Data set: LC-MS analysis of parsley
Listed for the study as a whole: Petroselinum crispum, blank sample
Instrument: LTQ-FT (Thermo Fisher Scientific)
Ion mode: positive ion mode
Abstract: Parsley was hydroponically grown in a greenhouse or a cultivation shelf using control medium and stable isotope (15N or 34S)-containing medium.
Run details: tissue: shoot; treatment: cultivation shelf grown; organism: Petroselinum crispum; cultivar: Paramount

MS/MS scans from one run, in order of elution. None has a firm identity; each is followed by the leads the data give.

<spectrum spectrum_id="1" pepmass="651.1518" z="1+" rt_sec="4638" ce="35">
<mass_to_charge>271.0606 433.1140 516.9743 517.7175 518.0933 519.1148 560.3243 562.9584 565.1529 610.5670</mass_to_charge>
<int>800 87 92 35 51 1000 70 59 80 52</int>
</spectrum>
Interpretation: Formula candidates: C27H32NaO17+, score 0.14.

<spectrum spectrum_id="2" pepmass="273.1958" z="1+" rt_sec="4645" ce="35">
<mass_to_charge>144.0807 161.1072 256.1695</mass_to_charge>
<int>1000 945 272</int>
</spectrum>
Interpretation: Ion C17H25N2O+, likely [M+H]+ of C17H24N2O; structure open.
Fragment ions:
  144.0807 C10H10N+
  161.1072 C10H13N2+
  256.1695 C17H22NO+

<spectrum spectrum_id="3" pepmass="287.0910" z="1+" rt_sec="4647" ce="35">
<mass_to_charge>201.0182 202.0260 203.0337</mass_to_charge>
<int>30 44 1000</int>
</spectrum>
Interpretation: Ion C16H15O5+, likely [M+H]+ of C16H14O5; structure open.
Fragment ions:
  203.0337 C11H7O4+
Structure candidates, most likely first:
  Oxypeucedanin, CC1(C)OC1COc1c2ccoc2cc2oc(=O)ccc12 as [M+H]+: 0.37
  Heraclenin, CC1(C)OC1COc1c2occc2cc2ccc(=O)oc12 as [M+H]+: 0.12
  Pabulenol, C=C(C)C(O)COc1c2ccoc2cc2oc(=O)ccc12 as [M+H]+: 0.07
  Heraclenol, CC(C)(O)C(O)COc1c2occc2cc2ccc(=O)oc12 as [M+H-H2O]+: 0.06
  something else: 0.38

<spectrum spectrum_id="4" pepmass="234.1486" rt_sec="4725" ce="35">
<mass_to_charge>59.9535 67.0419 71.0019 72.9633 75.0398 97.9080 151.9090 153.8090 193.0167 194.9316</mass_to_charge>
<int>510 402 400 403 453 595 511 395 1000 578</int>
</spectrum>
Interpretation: Ion formula probably C14H20NO2+. Much of the strong signal is not assigned to this ion.

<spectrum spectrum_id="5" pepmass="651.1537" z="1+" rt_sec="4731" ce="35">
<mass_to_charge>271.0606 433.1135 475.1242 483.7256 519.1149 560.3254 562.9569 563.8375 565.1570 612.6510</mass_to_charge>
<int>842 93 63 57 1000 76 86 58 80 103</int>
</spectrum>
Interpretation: Formula candidates: C29H31O17+, score 0.46.

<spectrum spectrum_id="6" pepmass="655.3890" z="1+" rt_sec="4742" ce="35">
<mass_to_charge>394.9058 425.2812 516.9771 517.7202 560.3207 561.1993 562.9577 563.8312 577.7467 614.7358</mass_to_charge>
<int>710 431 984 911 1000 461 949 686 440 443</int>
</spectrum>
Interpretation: Ion formula probably C31H59O14+. This ion alone may not settle the call. Much of the strong signal is not assigned to this ion.

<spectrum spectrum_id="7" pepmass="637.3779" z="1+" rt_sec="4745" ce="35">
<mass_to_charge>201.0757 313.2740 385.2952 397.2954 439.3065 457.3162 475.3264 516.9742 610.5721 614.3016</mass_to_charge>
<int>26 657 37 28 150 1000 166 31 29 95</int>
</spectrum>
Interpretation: Ion formula probably C31H57O13+.
Fragment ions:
  313.2740 C19H37O3+
  439.3065 C25H43O6+
  457.3162 C25H45O7+
  475.3264 C25H47O8+
Structure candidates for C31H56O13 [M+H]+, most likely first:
  COC(=O)CCCCCCCC=CCCCCCCC(C)OC1OC(CO)C(O)C(O)C1OC1OC(CO)C(O)C(O)C1O: 0.06
  COC(=O)CCCCCCCC=CCCCCCCCCOC1OC(CO)C(O)C(O)C1OC1OC(CO)C(O)C(O)C1O: 0.04
  something else: 0.90

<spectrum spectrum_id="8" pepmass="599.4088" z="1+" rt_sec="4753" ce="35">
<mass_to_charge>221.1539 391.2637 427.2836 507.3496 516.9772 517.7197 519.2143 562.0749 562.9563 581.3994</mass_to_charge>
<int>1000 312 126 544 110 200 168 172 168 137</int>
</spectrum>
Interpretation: Ion formula probably C40H55O4+.
Fragment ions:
  221.1539 C14H21O2+
  391.2637 C27H35O2+
  427.2836 C27H39O4+
  581.3994 C40H53O3+

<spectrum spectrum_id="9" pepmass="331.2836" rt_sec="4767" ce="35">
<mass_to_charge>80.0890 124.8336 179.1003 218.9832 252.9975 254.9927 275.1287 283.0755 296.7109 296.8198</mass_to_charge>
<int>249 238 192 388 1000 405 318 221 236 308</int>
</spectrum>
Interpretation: Ion formula probably C19H39O4+. A better scan would help confirm this. Much of the strong signal is not assigned to this ion.

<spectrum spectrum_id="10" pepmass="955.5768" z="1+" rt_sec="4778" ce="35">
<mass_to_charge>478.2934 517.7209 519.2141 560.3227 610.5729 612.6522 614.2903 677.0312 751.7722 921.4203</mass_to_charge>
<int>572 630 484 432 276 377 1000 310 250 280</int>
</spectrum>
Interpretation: Ion formula probably C46H89N2O14P2+. This ion alone may not settle the call.

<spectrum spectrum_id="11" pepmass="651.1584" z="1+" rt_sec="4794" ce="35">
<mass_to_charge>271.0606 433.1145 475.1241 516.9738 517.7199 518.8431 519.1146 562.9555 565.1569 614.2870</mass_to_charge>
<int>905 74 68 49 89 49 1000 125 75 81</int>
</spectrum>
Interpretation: Precursor loses C5H8O4 to 519.1146. Formula candidates: C26H35O17S+, score 0.71. Top candidate: [M+H]+ of C26H34O17S. Assuming C26H35O17S+: fragment formulas: 475.1241 C23H23O11+, 271.0606 C15H11O5+.

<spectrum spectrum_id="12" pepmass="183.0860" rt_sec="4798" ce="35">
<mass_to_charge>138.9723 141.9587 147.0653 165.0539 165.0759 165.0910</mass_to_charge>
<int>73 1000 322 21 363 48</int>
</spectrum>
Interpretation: The ion is C6H15O6+. Much of the strong signal is not assigned to this ion.

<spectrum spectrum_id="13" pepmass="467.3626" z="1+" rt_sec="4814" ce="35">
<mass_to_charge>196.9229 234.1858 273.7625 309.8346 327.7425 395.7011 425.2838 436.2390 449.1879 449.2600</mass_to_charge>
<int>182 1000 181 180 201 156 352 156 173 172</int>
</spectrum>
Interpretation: Ion formula probably C30H47N2O2+. Much of the strong signal is not assigned to this ion.

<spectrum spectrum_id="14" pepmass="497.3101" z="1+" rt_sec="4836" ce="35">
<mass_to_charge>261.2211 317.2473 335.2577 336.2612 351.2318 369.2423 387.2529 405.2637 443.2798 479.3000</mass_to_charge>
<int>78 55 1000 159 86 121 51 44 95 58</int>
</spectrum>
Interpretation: Ion formula probably C27H45O8+.
Fragment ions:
  261.2211 C18H29O+
  317.2473 C21H33O2+
  335.2577 C21H35O3+
  351.2318 C24H31O2+
  369.2423 C24H33O3+
  387.2529 C24H35O4+
  405.2637 C24H37O5+
  443.2798 C27H39O5+
  479.3000 C27H43O7+

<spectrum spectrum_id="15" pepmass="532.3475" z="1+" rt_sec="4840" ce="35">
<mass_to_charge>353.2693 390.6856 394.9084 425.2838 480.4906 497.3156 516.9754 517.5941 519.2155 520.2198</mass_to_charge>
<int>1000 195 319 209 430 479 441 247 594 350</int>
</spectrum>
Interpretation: Ion formula probably C27H50NO9+. Much of the strong signal is not assigned to this ion.

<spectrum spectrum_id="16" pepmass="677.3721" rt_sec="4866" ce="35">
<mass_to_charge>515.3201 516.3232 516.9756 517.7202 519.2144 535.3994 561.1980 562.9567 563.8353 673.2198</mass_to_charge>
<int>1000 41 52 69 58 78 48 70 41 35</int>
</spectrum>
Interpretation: Ion formula probably C31H58NaO14+.
Fragment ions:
  515.3201 C25H48NaO9+

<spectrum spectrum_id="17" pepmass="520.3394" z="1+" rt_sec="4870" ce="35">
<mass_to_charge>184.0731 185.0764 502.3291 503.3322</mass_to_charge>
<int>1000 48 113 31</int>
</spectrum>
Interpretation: Probably LPC 18:2, C26H50NO7P, as [M+H]+.
Fragment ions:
  184.0731 C5H15NO4P+
  502.3291 C26H49NO6P+

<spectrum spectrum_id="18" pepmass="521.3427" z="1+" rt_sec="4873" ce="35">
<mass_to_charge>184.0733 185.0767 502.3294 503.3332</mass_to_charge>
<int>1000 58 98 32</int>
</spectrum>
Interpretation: A weak lead: LPC 18:2, C26H50NO7P, [M+H]+. What was isolated is the M+1 isotope of that ion.

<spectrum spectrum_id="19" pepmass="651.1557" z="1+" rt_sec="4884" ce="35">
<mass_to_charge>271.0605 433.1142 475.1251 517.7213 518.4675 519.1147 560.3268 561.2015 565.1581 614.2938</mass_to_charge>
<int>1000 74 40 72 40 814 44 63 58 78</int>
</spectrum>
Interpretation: Ion formula probably C29H31O17+. The call may need more than this one scan.
Fragment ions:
  271.0605 C15H11O5+
  433.1142 C21H21O10+
  519.1147 C24H23O13+

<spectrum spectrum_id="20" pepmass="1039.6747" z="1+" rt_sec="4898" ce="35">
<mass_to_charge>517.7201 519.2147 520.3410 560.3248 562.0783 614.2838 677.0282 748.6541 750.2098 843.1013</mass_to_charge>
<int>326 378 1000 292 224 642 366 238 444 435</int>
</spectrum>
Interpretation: Ion formula probably C52H101N2O14P2+. This ion alone may not settle the call. Much of the strong signal is not assigned to this ion.

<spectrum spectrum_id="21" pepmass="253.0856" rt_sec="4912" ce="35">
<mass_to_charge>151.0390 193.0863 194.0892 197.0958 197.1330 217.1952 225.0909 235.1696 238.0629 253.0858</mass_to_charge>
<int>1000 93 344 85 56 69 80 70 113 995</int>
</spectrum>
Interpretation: Ion formula probably C16H13O3+.
Fragment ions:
  151.0390 C8H7O3+
  197.0958 C14H13O+
  225.0909 C15H13O2+
  238.0629 C15H10O3+•
  253.0858 precursor

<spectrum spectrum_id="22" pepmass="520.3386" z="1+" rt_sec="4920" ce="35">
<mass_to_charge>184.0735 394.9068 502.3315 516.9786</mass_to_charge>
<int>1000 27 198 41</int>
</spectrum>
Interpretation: Probably LPC 18:2, C26H50NO7P, as [M+H]+.
Fragment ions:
  184.0735 C5H15NO4P+
  502.3315 C26H49NO6P+

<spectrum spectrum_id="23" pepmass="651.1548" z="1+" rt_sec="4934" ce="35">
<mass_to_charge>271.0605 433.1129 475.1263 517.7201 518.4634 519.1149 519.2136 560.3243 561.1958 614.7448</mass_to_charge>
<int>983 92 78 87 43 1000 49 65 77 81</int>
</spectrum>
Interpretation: Ion formula probably C29H31O17+. The call may need more than this one scan.
Fragment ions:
  271.0605 C15H11O5+
  433.1129 C21H21O10+
  519.1149 C24H23O13+

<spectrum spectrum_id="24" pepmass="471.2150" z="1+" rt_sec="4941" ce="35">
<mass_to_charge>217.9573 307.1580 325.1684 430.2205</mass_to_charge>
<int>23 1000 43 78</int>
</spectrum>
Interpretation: Ion formula probably C25H36KO6+. This ion alone may not settle the call. Much of the strong signal is not assigned to this ion.

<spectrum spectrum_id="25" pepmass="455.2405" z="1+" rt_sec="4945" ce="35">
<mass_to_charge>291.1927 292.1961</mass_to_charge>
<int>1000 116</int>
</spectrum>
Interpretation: Ion C25H36NaO6+, likely [M+Na]+ of C25H36O6; structure open.
Fragment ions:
  291.1927 C16H28NaO3+

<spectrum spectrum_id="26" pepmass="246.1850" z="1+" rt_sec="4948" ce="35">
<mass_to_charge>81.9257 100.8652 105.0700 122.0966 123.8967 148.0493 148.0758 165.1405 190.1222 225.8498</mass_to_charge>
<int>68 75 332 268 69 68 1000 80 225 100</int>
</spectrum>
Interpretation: Ion C16H24NO+, likely [M+H]+ of C16H23NO; structure open.
Fragment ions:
  105.0700 C8H9+
  122.0966 C8H12N+
  148.0758 C9H10NO+
  190.1222 C12H16NO+
Structure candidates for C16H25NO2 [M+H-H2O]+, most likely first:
  CCCCCC(O)CC(=O)NCCc1ccccc1 (in silico): 0.11
  something else: 0.89

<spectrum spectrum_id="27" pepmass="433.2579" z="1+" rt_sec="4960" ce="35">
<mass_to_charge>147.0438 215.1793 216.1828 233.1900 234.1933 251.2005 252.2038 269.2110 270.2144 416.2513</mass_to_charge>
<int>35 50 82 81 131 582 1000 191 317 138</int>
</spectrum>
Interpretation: Ion formula probably C25H37O6+. This ion alone may not settle the call. Much of the strong signal is not assigned to this ion.

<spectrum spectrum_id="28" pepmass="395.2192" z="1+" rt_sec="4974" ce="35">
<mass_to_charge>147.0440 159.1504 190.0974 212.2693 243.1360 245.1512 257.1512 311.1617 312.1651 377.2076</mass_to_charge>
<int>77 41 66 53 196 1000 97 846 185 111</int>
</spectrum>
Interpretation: Ion formula probably C23H32NaO4+. This ion alone may not settle the call.
Fragment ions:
  147.0440 C9H7O2+
  243.1360 C14H20NaO2+
  245.1512 C14H22NaO2+
  257.1512 C15H22NaO2+
  311.1617 C18H24NaO3+
  377.2076 C23H30NaO3+

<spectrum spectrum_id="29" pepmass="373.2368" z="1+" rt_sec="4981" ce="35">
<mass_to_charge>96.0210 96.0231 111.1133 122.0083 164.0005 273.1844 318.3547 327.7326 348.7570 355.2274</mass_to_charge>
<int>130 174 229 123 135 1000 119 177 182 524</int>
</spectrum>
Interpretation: Ion formula probably C23H33O4+.

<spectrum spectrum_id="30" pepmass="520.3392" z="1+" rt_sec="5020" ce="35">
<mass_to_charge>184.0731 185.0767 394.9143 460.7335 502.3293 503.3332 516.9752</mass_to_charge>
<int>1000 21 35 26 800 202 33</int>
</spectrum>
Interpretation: Probably LPC 18:2, C26H50NO7P, as [M+H]+.
Fragment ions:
  184.0731 C5H15NO4P+
  502.3293 C26H49NO6P+

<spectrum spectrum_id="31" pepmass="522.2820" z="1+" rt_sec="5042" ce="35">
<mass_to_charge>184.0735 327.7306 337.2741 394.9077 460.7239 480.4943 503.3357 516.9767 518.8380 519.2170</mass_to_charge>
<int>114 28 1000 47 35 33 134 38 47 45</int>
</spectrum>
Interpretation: A weak lead: LPS 18:2, C24H44NO9P, [M+H]+. The call may need more than this one scan.
Fragment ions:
  184.0735 C5H15NO4P+
  337.2741 C21H37O3+

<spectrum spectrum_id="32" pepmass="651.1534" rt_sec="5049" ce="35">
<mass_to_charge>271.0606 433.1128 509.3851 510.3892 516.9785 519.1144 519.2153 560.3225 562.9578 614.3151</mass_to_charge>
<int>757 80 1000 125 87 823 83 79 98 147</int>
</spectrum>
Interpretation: Ion formula probably C29H31O17+. A better scan would help confirm this.
Fragment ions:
  271.0606 C15H11O5+
  433.1128 C21H21O10+
  519.1144 C24H23O13+
Structure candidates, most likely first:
  O=C(O)CC(=O)OCC1OC(Oc2cc3c(O)cc(O)cc3[o+]c2-c2ccc(O)cc2)C(OC2OCC(O)C(O)C2O)C(O)C1O as [M]+: 0.11
  Malonylapiin, O=C(O)CC(=O)OCC1OC(Oc2cc(O)c3c(=O)cc(-c4ccc(O)cc4)oc3c2)C(OC2OCC(O)(CO)C2O)C(O)C1O as [M+H]+: 0.04
  something else: 0.85

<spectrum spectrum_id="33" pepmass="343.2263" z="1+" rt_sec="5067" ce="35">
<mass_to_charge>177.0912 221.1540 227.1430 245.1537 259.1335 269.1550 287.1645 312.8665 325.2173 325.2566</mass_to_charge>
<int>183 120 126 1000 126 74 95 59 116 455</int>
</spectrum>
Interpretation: Ion C22H31O3+, likely [M+H]+ of C22H30O3; structure open.
Fragment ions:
  177.0912 C11H13O2+
  221.1540 C14H21O2+
  227.1430 C16H19O+
  245.1537 C16H21O2+
  259.1335 C16H19O3+
  287.1645 C18H23O3+
  325.2173 C22H29O2+

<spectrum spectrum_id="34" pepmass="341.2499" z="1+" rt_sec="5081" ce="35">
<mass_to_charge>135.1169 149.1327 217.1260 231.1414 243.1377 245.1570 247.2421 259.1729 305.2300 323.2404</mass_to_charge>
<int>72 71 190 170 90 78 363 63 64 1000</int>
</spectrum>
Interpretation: Precursor loses H2O to 323.2404. Formula candidates: C20H37O2S+, score 0.22.
